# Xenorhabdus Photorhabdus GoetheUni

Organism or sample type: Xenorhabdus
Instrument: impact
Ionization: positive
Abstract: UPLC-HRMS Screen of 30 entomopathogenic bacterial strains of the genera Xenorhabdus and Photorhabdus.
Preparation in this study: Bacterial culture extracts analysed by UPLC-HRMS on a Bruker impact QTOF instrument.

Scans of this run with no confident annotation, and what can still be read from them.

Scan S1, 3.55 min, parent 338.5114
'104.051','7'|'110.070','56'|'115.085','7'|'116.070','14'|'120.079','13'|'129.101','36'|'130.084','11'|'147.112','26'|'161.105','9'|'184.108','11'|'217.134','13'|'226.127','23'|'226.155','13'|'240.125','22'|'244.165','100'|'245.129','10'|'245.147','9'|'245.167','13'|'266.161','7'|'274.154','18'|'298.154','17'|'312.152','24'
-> Fragments with one fitting formula: 116.070 C5H10NO2+, 115.085 C5H11N2O+.

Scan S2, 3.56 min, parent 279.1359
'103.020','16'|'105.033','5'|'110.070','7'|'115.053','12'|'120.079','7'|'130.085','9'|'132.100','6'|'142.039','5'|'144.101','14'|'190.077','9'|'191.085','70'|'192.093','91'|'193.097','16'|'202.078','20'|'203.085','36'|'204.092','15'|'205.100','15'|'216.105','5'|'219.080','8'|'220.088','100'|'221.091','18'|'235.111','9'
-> Ion formula probably C11H23N2O4S+. A better scan would help confirm this.
Assigned peaks: m/z 235.111 C9H19N2O3S+; m/z 219.080 C8H15N2O3S+; m/z 216.105 C10H18NO2S+; m/z 205.100 C8H17N2O2S+; m/z 203.085 C8H15N2O2S+; m/z 191.085 C7H15N2O2S+; m/z 144.101 C7H14NO2+; m/z 132.100 C6H14NO2+; m/z 130.085 C6H12NO2+; m/z 120.079 C8H10N+; m/z 115.053 C9H7+; m/z 105.033 C7H5O+; m/z 103.020 C4H7OS+

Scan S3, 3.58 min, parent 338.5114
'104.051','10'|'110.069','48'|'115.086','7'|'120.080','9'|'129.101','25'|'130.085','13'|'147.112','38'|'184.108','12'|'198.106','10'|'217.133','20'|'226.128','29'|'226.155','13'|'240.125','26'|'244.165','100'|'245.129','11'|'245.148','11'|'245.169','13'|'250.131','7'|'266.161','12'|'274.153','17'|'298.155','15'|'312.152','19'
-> Fragments with one fitting formula: 115.086 C5H11N2O+.

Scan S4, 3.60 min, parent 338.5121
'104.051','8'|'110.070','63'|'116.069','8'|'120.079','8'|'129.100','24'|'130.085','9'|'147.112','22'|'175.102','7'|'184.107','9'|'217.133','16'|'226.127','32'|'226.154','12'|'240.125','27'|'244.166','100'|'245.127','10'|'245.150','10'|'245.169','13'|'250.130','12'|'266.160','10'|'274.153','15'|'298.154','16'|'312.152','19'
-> Fragments with one fitting formula: 116.069 C5H10NO2+.

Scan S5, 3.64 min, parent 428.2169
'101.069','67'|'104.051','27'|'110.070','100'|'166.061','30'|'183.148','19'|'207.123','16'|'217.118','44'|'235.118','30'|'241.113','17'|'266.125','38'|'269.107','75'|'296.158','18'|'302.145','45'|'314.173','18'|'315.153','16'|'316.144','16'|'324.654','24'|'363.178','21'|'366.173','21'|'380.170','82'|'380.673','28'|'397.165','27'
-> Fragments with one fitting formula: 101.069 C4H9N2O+.

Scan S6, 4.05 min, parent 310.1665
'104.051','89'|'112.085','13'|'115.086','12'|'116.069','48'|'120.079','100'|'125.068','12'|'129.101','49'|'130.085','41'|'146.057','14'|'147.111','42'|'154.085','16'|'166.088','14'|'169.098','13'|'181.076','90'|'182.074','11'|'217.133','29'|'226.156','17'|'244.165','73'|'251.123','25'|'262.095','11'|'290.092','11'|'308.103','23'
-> Fragments with one fitting formula: 116.069 C5H10NO2+, 115.086 C5H11N2O+.

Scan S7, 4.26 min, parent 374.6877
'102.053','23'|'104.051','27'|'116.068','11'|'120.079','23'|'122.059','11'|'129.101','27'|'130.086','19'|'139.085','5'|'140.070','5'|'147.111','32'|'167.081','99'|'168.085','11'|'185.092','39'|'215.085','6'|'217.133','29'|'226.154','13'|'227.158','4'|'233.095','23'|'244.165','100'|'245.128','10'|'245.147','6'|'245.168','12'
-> Fragments with one fitting formula: 116.068 C5H10NO2+, 102.053 C4H8NO2+.

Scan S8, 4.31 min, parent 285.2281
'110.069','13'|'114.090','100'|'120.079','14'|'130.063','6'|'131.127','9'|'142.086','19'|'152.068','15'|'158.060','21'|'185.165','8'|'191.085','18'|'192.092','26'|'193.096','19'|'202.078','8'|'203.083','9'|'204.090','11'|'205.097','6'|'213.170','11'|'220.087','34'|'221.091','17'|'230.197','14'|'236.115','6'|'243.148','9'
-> Fragments with one fitting formula: 131.127 C5H15N4+.

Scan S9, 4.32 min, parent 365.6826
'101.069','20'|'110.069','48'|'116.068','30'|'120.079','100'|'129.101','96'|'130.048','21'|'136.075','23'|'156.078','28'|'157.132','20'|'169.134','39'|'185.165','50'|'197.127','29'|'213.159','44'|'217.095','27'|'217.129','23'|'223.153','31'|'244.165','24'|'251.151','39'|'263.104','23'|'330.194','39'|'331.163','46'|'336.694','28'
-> Fragments with one fitting formula: 116.068 C5H10NO2+, 101.069 C4H9N2O+.

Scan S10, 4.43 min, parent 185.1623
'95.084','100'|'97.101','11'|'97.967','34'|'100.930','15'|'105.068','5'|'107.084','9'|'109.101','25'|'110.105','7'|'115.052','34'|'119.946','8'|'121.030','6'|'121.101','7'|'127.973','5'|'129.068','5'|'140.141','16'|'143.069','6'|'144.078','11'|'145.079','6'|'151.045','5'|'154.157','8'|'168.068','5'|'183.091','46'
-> Ion formula probably C10H21N2O+. A better scan would help confirm this.
Assigned peaks: m/z 140.141 C9H18N+; m/z 121.101 C9H13+; m/z 109.101 C8H13+; m/z 107.084 C8H11+; m/z 97.101 C7H13+; m/z 95.084 C7H11+

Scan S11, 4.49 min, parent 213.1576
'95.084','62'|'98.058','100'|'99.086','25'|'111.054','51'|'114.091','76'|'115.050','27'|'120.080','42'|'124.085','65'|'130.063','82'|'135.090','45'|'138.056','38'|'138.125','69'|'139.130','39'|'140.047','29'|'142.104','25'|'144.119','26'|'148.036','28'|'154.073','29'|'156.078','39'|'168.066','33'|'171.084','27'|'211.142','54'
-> Ion formula probably C11H21N2O2+. A better scan would help confirm this.

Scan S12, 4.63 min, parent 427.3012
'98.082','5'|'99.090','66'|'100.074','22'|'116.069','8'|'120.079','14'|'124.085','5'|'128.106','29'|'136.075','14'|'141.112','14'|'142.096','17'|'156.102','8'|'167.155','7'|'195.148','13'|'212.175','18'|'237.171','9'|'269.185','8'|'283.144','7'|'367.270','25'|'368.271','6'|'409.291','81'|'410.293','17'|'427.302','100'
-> [M+H]+ of C20H38N6O4; probably leupeptin, CC(=O)NC(CC(C)C)C(=O)NC(CC(C)C)C(=O)NC(C=O)CCCNC(=N)N or a near isomer. Class: Carboxylic acids and derivatives.
Chance of each structure for C20H38N6O4 [M+H]+: leupeptin, CC(=O)NC(CC(C)C)C(=O)NC(CC(C)C)C(=O)NC(C=O)CCCNC(=N)N: 24%; Acetyl-leucyl-isoleucyl-argininal, CCC(C)C(NC(=O)C(CC(C)C)NC(C)=O)C(=O)NC(C=O)CCCNC(=N)N: 3%; something else: 73%
Assigned peaks: m/z 427.302 C20H39N6O4+ precursor; m/z 409.291 C20H37N6O3+; m/z 367.270 C19H35N4O3+; m/z 237.171 C12H21N4O+; m/z 212.175 C11H22N3O+; m/z 195.148 C11H19N2O+; m/z 167.155 C10H19N2+; m/z 156.102 C8H14NO2+; m/z 142.096 C6H12N3O+; m/z 141.112 C6H13N4+; m/z 136.075 C8H10NO+; m/z 128.106 C7H14NO+; m/z 124.085 C6H10N3+; m/z 120.079 C8H10N+; m/z 116.069 C5H10NO2+; m/z 100.074 C5H10NO+; m/z 99.090 C5H11N2+

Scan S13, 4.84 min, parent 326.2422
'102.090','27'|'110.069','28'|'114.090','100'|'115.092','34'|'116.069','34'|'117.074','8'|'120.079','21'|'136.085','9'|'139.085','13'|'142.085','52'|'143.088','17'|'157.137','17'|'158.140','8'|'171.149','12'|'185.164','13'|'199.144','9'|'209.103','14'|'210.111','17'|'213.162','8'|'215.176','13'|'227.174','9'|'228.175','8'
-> Ranked ion formulas (unconfirmed): C17H32N3O3+ (score 0.26, explains 84%). Fragments with one fitting formula: 171.149 C9H19N2O+, 116.069 C5H10NO2+.

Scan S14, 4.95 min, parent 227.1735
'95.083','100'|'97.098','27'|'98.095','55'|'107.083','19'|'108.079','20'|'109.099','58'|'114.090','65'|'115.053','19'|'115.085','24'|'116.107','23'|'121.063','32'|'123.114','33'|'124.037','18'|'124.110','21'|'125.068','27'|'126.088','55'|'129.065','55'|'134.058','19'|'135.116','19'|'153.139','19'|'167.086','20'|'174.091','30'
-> The ion at 114.090 would be the monomer if this is a proton-bound dimer. Ranked ion formulas (unconfirmed): C12H23N2O2+ (score 0.36, explains 83%). Fragments with one fitting formula: 153.139 C9H17N2+, 116.107 C6H14NO+, 115.085 C5H11N2O+, 98.095 C6H12N+.

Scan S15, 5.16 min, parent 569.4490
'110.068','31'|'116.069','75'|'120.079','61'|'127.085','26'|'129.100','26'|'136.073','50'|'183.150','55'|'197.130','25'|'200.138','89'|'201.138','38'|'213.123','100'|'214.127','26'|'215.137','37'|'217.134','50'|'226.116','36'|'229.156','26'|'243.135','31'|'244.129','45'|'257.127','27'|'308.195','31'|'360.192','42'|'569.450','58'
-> Fragments with one fitting formula: 116.069 C5H10NO2+.

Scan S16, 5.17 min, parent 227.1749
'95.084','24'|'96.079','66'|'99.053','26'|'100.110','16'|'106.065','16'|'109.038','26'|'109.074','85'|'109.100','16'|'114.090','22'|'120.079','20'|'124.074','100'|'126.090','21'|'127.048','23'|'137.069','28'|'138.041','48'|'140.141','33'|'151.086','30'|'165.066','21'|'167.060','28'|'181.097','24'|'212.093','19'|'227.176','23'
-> Ion formula probably C12H23N2O2+. This spectrum alone may not be enough to confirm it.
Assigned peaks: m/z 140.141 C9H18N+; m/z 127.048 C5H7N2O2+; m/z 126.090 C7H12NO+; m/z 124.074 C7H10NO+; m/z 120.079 C8H10N+; m/z 114.090 C6H12NO+; m/z 109.100 C8H13+; m/z 109.074 C6H9N2+; m/z 109.038 C5H5N2O+; m/z 106.065 C7H8N+; m/z 100.110 C6H14N+; m/z 99.053 C4H7N2O+; m/z 96.079 C6H10N+; m/z 95.084 C7H11+

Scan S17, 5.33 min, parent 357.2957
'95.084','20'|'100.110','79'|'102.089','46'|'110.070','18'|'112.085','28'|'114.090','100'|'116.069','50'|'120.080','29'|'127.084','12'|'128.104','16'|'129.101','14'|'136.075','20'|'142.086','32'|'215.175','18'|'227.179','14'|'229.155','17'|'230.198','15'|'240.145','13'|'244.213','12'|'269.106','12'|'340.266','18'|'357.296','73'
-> Precursor loses NH3 to 340.266. Fragments with one fitting formula: 120.080 C8H10N+, 116.069 C5H10NO2+, 100.110 C6H14N+. Often a marker: 120.080 (phenylalanine immonium); isomers are possible.

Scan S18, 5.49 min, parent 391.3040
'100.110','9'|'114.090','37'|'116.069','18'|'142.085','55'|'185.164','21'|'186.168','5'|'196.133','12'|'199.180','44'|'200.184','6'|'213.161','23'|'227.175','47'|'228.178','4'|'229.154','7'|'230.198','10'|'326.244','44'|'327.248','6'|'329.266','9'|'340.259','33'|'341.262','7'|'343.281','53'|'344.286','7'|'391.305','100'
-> Fragments with one fitting formula: 116.069 C5H10NO2+, 100.110 C6H14N+.

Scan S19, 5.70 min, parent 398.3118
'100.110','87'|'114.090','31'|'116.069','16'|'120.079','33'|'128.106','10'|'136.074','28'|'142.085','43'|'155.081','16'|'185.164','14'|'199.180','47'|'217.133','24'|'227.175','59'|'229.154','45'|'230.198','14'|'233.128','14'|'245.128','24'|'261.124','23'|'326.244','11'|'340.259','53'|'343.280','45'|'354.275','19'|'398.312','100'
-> Fragments with one fitting formula: 116.069 C5H10NO2+, 100.110 C6H14N+.

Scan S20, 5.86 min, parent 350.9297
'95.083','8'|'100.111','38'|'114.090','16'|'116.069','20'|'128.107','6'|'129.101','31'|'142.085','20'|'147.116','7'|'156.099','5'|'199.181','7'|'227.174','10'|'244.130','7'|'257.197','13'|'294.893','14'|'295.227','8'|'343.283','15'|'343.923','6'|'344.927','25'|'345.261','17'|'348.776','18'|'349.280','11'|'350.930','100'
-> Fragments with one fitting formula: 147.116 C11H15+, 116.069 C5H10NO2+, 100.111 C6H14N+.

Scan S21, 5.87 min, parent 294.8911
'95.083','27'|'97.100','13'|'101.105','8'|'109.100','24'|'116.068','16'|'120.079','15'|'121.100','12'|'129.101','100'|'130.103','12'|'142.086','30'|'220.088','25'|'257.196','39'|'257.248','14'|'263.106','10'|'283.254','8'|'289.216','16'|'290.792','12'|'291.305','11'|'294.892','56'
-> Not annotated.

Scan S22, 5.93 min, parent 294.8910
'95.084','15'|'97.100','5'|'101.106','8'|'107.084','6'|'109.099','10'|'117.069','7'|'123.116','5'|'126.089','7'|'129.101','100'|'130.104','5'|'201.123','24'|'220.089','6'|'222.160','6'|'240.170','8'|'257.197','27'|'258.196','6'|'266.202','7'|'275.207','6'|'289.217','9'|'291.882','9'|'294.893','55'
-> No annotation.
